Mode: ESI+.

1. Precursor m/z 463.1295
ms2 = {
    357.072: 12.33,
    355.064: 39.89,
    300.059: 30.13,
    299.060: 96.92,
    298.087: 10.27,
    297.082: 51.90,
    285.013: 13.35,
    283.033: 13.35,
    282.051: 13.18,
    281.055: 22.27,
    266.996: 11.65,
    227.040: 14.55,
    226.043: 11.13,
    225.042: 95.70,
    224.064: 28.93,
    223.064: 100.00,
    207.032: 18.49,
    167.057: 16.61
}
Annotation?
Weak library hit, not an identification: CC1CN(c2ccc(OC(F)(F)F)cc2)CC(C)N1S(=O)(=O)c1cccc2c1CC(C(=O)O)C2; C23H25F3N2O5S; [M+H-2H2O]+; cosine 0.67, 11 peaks. No formula scored well. It comes off at 9.3 min.

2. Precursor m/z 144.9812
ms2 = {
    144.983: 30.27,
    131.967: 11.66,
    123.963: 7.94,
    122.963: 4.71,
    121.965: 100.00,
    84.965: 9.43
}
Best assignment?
Likely inorganic or metal-containing ion. (p = 0.80). It comes off at 9.9 min.

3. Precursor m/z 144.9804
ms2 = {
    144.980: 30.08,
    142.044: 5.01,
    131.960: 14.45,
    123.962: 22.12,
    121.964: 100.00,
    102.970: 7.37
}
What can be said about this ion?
Best ion formula, uncertain: C2H7ClO3P+. This scan alone may not settle the call. Some main peaks are unassigned, so the spectrum may be mixed. It comes off at 9.8 min.

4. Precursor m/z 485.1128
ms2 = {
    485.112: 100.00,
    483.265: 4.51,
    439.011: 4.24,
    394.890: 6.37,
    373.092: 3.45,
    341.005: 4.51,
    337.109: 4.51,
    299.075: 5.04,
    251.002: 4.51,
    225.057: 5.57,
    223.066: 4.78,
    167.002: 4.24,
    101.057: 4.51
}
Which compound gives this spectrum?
Best ion formula, uncertain: C23H21F3N2NaO3S+. This ion alone may not settle the call. (p = 0.76). It comes off at 9.3 min.
Peak formulas, by exact mass: 225.057 C11H13O3S+ | 485.112 C23H21F3N2NaO3S+ precursor

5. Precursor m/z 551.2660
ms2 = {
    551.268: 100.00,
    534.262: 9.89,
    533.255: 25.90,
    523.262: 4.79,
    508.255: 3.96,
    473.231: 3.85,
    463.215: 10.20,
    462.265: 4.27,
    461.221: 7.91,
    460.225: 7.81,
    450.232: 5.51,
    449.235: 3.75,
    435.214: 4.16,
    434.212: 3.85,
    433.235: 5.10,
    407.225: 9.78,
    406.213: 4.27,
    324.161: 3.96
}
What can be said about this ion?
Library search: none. Candidate ion formulas, none certain: C33H35N4O4+ 0.17; C30H36FN4O5+ 0.10. Losses from the precursor: H2O to 533.255. It comes off at 9.5 min.

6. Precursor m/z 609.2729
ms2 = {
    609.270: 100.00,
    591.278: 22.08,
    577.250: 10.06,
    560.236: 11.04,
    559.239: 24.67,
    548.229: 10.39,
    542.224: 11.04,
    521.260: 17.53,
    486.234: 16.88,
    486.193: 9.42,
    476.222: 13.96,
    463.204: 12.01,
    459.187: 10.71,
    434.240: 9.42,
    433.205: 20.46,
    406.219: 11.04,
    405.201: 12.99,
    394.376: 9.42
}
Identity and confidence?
Best ion formula, uncertain: C35H37N4O6+. This scan alone may not settle the call. (p = 0.81). It comes off at 9.7 min.
Peak formulas, by exact mass: 405.201 C21H29N2O6+ | 433.205 C21H29N4O6+ | 476.222 C32H30NO3+ | 486.234 C29H32N3O4+ | 542.224 C31H32N3O6+ (loss of C4H5N) | 609.270 C35H37N4O6+ precursor

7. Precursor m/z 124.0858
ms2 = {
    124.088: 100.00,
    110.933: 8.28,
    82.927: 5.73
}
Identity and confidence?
Ion formula C6H10N3+; adduct and structure open. This scan alone may not settle the call. It comes off at 9.5 min.

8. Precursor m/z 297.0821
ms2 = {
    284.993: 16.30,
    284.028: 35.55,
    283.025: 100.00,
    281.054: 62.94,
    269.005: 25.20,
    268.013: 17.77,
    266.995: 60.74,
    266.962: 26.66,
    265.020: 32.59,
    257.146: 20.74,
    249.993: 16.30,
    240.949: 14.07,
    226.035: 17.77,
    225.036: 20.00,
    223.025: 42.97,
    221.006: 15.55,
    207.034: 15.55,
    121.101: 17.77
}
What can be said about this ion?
Likely siloxane background ion. This scan alone may not settle the call. (p = 0.93). It comes off at 9.2 min.

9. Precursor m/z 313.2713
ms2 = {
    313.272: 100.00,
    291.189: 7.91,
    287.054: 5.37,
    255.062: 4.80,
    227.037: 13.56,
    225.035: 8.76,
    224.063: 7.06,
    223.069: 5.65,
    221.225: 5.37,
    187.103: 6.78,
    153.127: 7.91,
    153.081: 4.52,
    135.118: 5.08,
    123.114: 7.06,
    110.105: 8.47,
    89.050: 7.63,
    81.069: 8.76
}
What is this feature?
Best ion formula, uncertain: C19H37O3+. This scan alone may not settle the call. It comes off at 9.3 min.

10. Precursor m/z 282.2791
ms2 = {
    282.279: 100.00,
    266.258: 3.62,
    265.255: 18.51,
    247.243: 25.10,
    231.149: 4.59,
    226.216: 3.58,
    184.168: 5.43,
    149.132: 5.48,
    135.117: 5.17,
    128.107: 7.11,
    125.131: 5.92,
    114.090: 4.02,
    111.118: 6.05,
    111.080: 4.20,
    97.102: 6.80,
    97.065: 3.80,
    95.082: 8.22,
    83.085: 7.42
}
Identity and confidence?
A weak lead: FA 18:1 amide, C18H35NO, [M+H]+. (p = 0.57). It comes off at 9.4 min.
Peak formulas, by exact mass: 83.085 C6H11+ | 97.065 C6H9O+ | 97.102 C7H13+ | 111.080 C7H11O+ | 111.118 C8H15+ | 114.090 C6H12NO+ | 125.131 C9H17+ | 128.107 C7H14NO+ | 135.117 C10H15+ | 149.132 C11H17+ | 184.168 C11H22NO+ (loss of C7H14) | 226.216 C14H28NO+ (loss of C4H8) | 247.243 C18H31+ (loss of H2O + NH3) | 282.279 C18H36NO+ precursor

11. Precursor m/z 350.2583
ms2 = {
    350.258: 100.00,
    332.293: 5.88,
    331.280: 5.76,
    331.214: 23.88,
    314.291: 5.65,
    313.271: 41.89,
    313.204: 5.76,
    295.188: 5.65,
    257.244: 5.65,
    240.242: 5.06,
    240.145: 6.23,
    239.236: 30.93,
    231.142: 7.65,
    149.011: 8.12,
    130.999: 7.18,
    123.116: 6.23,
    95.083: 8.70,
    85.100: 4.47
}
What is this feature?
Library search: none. No formula scored well. Small ions: 85.100 C6H13+. It comes off at 9.4 min.

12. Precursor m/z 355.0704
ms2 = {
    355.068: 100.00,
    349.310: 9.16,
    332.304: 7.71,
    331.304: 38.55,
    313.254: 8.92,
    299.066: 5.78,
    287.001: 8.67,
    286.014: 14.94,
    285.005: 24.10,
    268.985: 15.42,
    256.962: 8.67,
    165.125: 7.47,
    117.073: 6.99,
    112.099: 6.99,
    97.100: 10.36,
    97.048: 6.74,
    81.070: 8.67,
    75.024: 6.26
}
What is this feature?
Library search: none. No formula scored well. Small ions: 97.100 C7H13+, 81.070 C6H9+. It comes off at 9.8 min.

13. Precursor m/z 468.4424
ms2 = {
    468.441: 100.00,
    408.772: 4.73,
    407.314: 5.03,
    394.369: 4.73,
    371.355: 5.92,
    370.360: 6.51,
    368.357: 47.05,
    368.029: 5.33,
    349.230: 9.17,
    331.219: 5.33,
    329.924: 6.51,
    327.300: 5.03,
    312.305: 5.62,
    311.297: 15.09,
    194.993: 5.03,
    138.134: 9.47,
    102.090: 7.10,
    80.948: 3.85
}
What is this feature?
Ion formula C29H58NO3+; adduct and structure open. This scan alone may not settle the call. It comes off at 9.5 min.

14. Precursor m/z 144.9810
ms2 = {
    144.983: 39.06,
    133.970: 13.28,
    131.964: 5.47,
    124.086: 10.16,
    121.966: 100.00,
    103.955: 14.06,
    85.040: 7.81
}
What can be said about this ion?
Likely inorganic or metal-containing ion. (p = 0.80). It comes off at 9.7 min.

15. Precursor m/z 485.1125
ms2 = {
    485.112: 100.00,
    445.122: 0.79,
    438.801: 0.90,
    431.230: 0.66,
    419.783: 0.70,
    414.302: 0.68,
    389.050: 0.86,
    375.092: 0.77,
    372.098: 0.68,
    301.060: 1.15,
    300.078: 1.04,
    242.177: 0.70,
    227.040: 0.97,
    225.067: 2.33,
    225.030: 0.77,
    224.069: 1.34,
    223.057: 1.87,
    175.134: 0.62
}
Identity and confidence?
Best ion formula, uncertain: C23H21F3N2NaO3S+. This ion alone may not settle the call. (p = 0.78). It comes off at 9.2 min.

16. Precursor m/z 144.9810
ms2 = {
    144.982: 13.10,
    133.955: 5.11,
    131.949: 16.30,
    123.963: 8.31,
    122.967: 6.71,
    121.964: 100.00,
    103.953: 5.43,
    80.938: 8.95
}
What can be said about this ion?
Best ion formula, uncertain: C2H7ClO3P+. This scan alone may not settle the call. Some main peaks are unassigned, so the spectrum may be mixed. It comes off at 9.8 min.

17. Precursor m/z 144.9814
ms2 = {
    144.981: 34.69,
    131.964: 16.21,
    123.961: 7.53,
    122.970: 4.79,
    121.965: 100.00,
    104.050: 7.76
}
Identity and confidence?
Likely inorganic or metal-containing ion. (p = 0.80). It comes off at 9.6 min.

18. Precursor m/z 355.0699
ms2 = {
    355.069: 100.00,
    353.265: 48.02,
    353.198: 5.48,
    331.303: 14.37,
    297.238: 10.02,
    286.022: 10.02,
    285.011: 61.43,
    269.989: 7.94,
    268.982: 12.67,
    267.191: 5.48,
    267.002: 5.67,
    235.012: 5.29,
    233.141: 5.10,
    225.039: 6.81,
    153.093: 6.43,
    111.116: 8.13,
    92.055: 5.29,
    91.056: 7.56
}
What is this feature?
Best ion formula, uncertain: C24H12NaO2+. Possibly formed in the source. Some main peaks are unassigned, so the spectrum may be mixed. It comes off at 9.3 min.

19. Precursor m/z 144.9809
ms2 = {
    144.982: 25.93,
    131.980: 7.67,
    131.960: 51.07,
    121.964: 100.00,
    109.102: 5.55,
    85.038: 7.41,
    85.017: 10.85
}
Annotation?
Best ion formula, uncertain: C2H7ClO3P+. This scan alone may not settle the call. Some main peaks are unassigned, so the spectrum may be mixed. It comes off at 9.8 min.

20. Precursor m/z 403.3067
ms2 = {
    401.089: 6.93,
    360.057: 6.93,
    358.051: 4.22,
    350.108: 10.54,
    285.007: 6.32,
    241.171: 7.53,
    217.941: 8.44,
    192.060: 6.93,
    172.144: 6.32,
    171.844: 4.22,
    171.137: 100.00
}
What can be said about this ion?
[M+H]+ of C22H42O6; a weak lead is Triethylene glycol bis(2-ethylhexanoate), CCCCC(CC)C(=O)OCCOCCOCCOC(=O)C(CC)CCCC or something close to it. (p = 0.57). It comes off at 9.8 min.
Peak formulas, by exact mass: 171.137 C10H19O2+
Possible structures for C22H42O6 [M+H]+ (probability): Triethylene glycol bis(2-ethylhexanoate), CCCCC(CC)C(=O)OCCOCCOCCOC(=O)C(CC)CCCC 23% | not listed 77%

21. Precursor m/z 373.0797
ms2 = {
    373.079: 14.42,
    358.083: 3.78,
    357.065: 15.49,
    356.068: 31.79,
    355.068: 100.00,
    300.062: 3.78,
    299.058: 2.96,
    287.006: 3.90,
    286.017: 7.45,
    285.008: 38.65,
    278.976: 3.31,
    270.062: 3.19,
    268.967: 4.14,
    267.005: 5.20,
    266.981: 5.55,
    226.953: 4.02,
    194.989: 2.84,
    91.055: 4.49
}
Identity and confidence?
Likely siloxane background ion. (p = 0.95). It comes off at 9.3 min.

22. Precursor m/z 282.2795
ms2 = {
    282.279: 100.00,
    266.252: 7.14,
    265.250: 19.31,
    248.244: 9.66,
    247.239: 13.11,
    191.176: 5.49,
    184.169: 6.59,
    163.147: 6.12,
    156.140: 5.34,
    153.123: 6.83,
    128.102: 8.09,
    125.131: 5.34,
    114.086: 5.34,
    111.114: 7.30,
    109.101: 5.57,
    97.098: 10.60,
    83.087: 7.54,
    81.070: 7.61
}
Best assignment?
Likely the lipid FA 18:1 amide (C18H35NO, [M+H]+). It comes off at 9.4 min.

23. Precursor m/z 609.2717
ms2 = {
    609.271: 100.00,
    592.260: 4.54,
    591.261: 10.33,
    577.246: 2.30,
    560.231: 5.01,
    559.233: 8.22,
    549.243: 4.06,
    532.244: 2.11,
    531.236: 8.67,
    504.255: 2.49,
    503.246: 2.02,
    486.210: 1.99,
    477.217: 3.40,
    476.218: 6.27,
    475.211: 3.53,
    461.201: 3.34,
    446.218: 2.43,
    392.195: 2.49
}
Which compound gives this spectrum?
Best ion formula, uncertain: C35H37N4O6+. (p = 0.75). It comes off at 9.7 min.
Peak formulas, by exact mass: 392.195 C23H26N3O3+ | 461.201 C34H25N2+ | 477.217 C31H29N2O3+ | 503.246 C32H31N4O2+ | 504.255 C34H34NO3+ | 531.236 C33H31N4O3+ (loss of C2H6O3) | 549.243 C33H33N4O4+ (loss of C2H4O2) | 559.233 C34H31N4O4+ (loss of CH6O2) | 577.246 C34H33N4O5+ (loss of CH4O) | 591.261 C35H35N4O5+ (loss of H2O) | 609.271 C35H37N4O6+ precursor

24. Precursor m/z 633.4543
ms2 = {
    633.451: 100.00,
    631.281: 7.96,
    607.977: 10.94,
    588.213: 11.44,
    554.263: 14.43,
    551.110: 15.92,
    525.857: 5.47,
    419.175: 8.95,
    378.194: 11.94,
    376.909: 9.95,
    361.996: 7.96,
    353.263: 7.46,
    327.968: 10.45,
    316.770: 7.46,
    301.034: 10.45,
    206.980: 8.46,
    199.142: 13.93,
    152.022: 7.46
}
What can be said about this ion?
Best ion formula, uncertain: C32H66NaO10+. This ion alone may not settle the call. It comes off at 9.5 min.

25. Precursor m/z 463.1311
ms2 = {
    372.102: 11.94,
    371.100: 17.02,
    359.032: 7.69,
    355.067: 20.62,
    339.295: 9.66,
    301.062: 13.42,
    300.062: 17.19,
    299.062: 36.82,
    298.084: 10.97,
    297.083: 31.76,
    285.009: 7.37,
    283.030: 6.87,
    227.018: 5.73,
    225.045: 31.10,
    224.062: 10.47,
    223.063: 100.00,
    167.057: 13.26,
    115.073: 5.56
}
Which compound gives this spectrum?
Best ion formula, uncertain: C23H22F3N2O3S+. (p = 0.59). It comes off at 9.3 min.
Peak formulas, by exact mass: 227.018 C10H8FO3S+ | 355.067 C19H10F3N2O2+ | 359.032 C19H10F3O2S+ | 372.102 C21H17F3NS+ (loss of C2H5NO3)

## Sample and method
Organism or sample type: Citrus sinensis
MS platform: maXis 4G
Sample: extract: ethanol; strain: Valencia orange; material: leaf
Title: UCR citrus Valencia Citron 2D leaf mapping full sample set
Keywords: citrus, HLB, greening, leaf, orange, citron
